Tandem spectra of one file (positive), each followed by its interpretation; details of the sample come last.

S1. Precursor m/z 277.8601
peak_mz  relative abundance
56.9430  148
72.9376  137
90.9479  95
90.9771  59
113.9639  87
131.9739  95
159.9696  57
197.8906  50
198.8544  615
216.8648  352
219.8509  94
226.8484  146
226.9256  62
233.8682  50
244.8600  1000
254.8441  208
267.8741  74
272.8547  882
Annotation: Likely inorganic or metal-containing ion. Eluted at 7.6 min.

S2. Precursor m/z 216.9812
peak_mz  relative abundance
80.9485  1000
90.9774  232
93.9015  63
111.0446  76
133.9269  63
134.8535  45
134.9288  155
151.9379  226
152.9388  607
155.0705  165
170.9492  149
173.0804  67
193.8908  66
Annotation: Likely inorganic or metal-containing ion. Eluted at 7.6 min.

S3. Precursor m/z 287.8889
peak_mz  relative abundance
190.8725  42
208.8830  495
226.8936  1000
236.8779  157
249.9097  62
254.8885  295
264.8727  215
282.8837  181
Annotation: Likely inorganic or metal-containing ion. Eluted at 7.6 min.

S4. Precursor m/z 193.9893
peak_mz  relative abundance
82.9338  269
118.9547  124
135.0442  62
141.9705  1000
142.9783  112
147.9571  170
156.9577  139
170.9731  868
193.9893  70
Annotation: Likely inorganic or metal-containing ion. Eluted at 7.7 min.

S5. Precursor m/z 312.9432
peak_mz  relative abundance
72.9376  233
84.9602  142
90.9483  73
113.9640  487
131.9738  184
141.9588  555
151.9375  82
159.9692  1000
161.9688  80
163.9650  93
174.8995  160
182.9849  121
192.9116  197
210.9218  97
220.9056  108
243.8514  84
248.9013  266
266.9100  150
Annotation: Likely inorganic or metal-containing ion. Eluted at 7.6 min.

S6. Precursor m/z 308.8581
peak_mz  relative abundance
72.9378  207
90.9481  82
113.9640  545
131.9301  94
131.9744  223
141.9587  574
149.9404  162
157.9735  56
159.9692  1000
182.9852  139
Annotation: Likely inorganic or metal-containing ion. Eluted at 7.6 min.

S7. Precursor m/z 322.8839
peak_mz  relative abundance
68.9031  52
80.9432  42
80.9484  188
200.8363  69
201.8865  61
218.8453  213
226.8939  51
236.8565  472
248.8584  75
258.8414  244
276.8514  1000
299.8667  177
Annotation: Likely inorganic or metal-containing ion. Eluted at 7.6 min.

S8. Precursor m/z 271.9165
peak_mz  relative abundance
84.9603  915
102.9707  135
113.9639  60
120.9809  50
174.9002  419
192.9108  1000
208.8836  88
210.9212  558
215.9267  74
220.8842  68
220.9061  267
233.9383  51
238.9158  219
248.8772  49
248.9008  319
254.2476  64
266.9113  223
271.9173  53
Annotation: Likely inorganic or metal-containing ion. Eluted at 7.6 min.

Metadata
Run type: blank
Study: ChemProp2-Xenobiotic Metabolism
Tags: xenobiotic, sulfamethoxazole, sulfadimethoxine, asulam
